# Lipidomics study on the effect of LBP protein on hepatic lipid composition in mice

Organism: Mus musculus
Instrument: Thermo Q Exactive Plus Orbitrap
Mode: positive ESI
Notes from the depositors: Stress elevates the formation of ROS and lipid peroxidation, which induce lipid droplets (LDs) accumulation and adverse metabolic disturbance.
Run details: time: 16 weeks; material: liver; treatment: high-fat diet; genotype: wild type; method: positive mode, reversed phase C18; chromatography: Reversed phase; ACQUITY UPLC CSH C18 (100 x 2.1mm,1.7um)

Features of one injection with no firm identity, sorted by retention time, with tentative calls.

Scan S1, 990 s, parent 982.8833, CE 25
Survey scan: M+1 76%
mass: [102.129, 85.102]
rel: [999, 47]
ion: [null, "C6H13+"]
Result: Ion formula probably C63H116NO6+. Likely class: Glycerolipids.

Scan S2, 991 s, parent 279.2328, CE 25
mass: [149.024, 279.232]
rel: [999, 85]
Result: Ion formula C18H31O2+; adduct and structure open. Much of the strong signal is not assigned to this ion. The spectrum may be mixed.

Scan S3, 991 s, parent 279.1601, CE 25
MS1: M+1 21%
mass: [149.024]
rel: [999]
ion: ["C8H5O3+"]
Result: Ion C16H23O4+, likely [M+H]+ of C16H22O4; structure open.
Candidates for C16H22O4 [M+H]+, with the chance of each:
Dibutyl phthalate, CCCCOC(=O)c1ccccc1C(=O)OCCCC: 0.30
Diisobutyl phthalate, CC(C)COC(=O)c1ccccc1C(=O)OCC(C)C: 0.07
MEHP, CCCCC(CC)COC(=O)c1ccccc1C(=O)O: 0.05
not listed: 0.58

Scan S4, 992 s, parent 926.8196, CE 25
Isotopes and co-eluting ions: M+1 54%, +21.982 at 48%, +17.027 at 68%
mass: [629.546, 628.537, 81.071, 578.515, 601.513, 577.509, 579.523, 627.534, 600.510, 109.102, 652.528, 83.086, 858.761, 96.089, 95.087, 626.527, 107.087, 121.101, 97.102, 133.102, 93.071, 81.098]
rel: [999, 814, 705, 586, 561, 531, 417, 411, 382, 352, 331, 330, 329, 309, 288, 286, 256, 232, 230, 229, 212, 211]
ion: [null, "C40H70NO4+", "C6H9+", null, "C38H67NO4+•", "C36H67NO4+•", null, null, null, "C8H13+", null, "C6H11+", "C54H100NO6+ loss of C5H8", null, "C7H11+", null, "C8H11+", "C9H13+", "C7H13+", "C10H13+", "C7H9+", null]
Result: Ion formula probably C59H108NO6+.

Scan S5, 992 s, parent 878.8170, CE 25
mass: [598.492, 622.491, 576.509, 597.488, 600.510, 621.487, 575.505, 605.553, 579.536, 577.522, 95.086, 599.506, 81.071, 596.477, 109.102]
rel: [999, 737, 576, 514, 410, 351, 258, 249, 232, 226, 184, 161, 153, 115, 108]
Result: Ion formula C55H108NO6+; adduct and structure open. This scan alone may not settle the call. The spectrum may be mixed.

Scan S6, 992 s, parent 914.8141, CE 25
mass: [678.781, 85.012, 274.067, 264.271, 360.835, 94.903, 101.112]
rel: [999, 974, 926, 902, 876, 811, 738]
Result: Ion formula probably C58H106NO6+. The selected precursor is its M+2 isotope peak.

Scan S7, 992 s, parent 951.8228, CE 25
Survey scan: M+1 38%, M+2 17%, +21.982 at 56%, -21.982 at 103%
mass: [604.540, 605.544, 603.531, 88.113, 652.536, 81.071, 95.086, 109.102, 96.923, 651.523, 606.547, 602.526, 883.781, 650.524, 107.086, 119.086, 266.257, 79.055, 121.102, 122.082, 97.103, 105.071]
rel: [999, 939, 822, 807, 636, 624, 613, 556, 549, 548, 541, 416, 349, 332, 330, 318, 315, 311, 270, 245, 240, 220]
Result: Ion formula C61H108NO6+; adduct and structure open. Likely class: Glycerolipids. The selected precursor is its M+1 isotope peak.

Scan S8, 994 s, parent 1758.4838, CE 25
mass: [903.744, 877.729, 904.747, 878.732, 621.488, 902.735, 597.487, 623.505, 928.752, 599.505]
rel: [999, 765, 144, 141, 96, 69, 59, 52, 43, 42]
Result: Ion formula probably C114H197O12+. This ion alone may not settle the call. Much of the strong signal is not assigned to this ion.

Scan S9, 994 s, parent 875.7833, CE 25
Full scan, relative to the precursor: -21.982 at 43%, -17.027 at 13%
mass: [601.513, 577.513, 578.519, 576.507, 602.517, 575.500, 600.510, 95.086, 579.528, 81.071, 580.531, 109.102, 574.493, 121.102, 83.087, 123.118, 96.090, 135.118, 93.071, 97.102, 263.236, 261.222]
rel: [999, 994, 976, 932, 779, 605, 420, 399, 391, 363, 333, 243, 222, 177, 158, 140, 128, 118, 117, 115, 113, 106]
ion: ["C38H67NO4+•", "C36H67NO4+•", "C36H68NO4+", null, "C38H68NO4+", null, null, "C7H11+", null, "C6H9+", null, "C8H13+", null, "C9H13+", "C6H11+", "C9H15+", null, "C10H15+", "C7H9+", "C7H13+", null, null]
Result: Ion formula probably C54H103N2O6+.
Candidates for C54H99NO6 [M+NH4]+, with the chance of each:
CCCCCC=CCC=CCCCCCCCC(=O)OC(COC(=O)CCCCCCCC=CCCCCCCCN)COC(=O)CCCCCCCCCCCCCCC (in silico): 0.07
CCCCCC=CCC=CCCCCCCCC(=O)OCC(COC(=O)CCCCCCCC=CCCCCCCCN)OC(=O)CCCCCCCCCCCCCCC (in silico): 0.04
not listed: 0.89

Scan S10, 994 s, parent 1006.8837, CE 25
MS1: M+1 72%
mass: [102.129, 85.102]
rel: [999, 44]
ion: [null, "C6H13+"]
Result: Ion formula probably C65H116NO6+.

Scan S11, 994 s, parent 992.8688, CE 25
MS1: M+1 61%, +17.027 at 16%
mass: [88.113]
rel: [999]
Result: Ion formula probably C64H114NO6+.

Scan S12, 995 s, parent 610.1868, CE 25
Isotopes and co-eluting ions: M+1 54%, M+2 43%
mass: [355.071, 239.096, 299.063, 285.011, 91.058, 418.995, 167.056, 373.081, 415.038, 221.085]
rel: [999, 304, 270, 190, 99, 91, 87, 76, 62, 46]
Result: Reads as siloxane background ion.

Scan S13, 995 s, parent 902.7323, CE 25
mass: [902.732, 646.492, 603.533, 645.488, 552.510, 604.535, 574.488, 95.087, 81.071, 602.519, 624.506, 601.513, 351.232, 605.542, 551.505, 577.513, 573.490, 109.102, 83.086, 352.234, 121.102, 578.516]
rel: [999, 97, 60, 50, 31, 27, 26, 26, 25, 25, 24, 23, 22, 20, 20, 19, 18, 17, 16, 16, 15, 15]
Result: Ion formula probably C57H98NaO6+. The selected precursor is its M+1 isotope peak. The spectrum may be mixed.

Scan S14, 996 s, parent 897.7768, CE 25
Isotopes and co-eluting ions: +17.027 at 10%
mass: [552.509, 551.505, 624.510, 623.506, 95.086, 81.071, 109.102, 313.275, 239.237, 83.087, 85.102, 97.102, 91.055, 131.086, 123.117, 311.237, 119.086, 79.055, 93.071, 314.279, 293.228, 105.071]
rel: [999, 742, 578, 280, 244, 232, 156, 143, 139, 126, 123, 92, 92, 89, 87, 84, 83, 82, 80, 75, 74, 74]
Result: Ion formula C57H102NO6+; adduct and structure open. The selected precursor is its M+1 isotope peak.

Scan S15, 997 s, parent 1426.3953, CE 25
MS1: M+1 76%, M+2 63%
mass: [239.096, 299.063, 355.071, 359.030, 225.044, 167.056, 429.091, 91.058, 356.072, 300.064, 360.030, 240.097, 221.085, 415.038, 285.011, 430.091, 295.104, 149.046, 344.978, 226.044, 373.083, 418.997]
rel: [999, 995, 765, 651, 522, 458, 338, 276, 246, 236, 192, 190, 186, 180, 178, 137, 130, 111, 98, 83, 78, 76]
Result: Reads as siloxane background ion.

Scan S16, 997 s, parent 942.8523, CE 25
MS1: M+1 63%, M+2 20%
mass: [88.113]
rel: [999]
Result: Ion formula probably C60H112NO6+. Likely class: Glycerolipids.

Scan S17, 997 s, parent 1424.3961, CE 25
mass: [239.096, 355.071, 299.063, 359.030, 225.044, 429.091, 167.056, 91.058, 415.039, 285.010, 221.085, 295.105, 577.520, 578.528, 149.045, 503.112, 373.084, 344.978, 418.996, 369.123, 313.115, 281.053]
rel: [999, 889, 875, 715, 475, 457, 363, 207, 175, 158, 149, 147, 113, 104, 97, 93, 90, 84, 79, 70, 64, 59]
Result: Reads as siloxane background ion.

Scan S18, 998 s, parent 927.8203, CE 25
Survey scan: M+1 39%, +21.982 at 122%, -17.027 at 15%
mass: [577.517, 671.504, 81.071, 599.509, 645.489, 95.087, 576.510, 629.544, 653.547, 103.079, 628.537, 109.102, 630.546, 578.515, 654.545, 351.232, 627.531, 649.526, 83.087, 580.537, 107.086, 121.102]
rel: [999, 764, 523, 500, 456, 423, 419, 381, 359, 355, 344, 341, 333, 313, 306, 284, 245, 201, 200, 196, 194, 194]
ion: [null, null, "C6H9+", "C39H67O4+", "C38H65N2O6+", "C7H11+", null, "C40H71NO4+•", null, null, "C40H70NO4+", "C8H13+", null, null, null, "C19H31N2O4+", null, null, "C6H11+", null, "C8H11+", "C9H13+"]
Result: Ion formula probably C58H107N2O6+. This ion alone may not settle the call.

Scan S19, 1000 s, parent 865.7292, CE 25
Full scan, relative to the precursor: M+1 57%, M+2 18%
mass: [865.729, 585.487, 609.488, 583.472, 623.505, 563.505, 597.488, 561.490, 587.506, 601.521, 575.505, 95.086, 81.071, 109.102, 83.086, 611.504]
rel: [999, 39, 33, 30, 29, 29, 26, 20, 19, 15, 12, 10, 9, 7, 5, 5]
ion: ["precursor", null, null, "C36H64NaO4+", "C39H68NaO4+", "C34H68NaO4+", null, "C34H66NaO4+", null, "C37H70NaO4+", "C35H68NaO4+", "C7H11+", "C6H9+", "C8H13+", "C6H11+", null]
Result: Ion formula C54H98NaO6+; adduct and structure open. Likely class: Glycerolipids.

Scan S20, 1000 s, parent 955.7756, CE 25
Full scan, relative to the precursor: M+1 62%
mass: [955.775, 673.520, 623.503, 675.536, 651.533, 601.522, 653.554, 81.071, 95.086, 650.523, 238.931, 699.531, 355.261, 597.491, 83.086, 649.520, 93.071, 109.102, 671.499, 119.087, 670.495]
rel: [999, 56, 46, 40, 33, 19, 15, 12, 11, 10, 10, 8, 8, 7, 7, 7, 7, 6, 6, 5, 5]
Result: Low-mass fragments fit 119.087 C9H11+, 109.102 C8H13+, 95.086 C7H11+, 93.071 C7H9+, 83.086 C6H11+, 81.071 C6H9+. No formula scored well. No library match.

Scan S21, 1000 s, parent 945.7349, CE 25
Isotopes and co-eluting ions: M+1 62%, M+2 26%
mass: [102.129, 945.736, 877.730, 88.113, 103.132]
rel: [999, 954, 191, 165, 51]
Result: Ion formula C59H102KO6+; adduct and structure open. This ion alone may not settle the call. Much of the strong signal is not assigned to this ion.

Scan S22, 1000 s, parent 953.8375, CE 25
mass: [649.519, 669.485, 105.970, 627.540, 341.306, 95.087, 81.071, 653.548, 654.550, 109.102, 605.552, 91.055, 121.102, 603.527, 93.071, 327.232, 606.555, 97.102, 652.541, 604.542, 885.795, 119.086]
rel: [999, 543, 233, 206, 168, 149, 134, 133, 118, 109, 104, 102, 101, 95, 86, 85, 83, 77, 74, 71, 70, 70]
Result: Ion formula C61H110NO6+; adduct and structure open. The selected precursor is its M+1 isotope peak. The spectrum may be mixed.
